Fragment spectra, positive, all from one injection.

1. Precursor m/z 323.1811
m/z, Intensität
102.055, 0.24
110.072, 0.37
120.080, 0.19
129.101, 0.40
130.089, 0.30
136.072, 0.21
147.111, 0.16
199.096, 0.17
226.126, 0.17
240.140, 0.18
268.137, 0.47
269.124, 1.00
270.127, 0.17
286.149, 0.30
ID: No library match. Formula: undetermined. Fragments with one fitting formula: 120.080 C8H10N+, 102.055 C4H8NO2+. Commonly read as 120.080 (phenylalanine immonium), though other structures fit. Retention 2.9 min.

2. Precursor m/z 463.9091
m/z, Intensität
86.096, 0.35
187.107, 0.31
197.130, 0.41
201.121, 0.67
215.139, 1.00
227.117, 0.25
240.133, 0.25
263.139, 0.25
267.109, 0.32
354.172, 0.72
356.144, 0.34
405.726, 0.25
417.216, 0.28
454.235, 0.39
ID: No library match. Formula: undetermined. Fragments with one fitting formula: 86.096 C5H12N+. Commonly read as 86.096 (leucine or isoleucine immonium), though other structures fit. Retention 3.0 min.

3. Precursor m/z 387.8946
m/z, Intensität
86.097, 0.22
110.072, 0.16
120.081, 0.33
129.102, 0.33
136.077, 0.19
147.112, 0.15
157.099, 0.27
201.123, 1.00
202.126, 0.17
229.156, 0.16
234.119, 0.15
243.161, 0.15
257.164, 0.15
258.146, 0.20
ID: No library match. Formula: undetermined. Fragments with one fitting formula: 129.102 C6H13N2O+, 120.081 C8H10N+, 86.097 C5H12N+. Commonly read as 120.081 (phenylalanine immonium), 86.097 (leucine or isoleucine immonium), though other structures fit. Retention 3.2 min.

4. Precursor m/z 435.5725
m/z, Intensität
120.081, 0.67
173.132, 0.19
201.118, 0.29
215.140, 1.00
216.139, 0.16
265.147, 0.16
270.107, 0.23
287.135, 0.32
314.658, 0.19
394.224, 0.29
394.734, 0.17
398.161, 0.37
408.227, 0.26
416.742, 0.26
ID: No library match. Formula: undetermined. Fragments with one fitting formula: 173.132 C13H17+, 120.081 C8H10N+. Commonly read as 120.081 (phenylalanine immonium), though other structures fit. Retention 3.5 min.

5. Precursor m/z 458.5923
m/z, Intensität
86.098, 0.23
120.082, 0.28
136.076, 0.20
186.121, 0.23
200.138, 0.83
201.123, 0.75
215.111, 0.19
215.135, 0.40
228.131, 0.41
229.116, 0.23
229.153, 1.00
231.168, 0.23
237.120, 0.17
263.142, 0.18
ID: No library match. Formula: undetermined. Fragments with one fitting formula: 136.076 C8H10NO+. Commonly read as 136.076 (tyrosine immonium), though other structures fit. Retention 3.6 min.

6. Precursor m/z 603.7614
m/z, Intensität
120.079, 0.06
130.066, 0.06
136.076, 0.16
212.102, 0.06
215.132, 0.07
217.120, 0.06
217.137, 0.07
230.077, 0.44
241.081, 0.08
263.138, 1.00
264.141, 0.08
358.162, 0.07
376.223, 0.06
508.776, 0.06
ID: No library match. Formula: undetermined. Fragments with one fitting formula: 136.076 C8H10NO+. Commonly read as 136.076 (tyrosine immonium), though other structures fit. Retention 3.6 min.

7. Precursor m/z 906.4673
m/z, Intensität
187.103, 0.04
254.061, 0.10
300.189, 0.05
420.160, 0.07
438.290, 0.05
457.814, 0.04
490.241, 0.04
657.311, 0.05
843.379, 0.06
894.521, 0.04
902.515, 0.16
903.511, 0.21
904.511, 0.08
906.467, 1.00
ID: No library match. Formula: undetermined. Retention 3.7 min.

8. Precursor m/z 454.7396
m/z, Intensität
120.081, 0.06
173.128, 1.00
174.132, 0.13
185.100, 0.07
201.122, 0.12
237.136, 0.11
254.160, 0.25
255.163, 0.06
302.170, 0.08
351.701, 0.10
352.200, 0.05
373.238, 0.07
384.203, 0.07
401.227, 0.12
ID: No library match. Formula: undetermined. Fragments with one fitting formula: 173.128 C8H17N2O2+, 120.081 C8H10N+. Retention 3.8 min.

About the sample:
Organism or sample type: Homo sapiens
MS platform: maXis
Extract: ethyl acetate and methanol
Material: sputum
Clinical group: cystic fibrosis
Method: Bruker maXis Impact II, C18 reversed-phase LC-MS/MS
Project: Longitudinal CF Sputum Samples
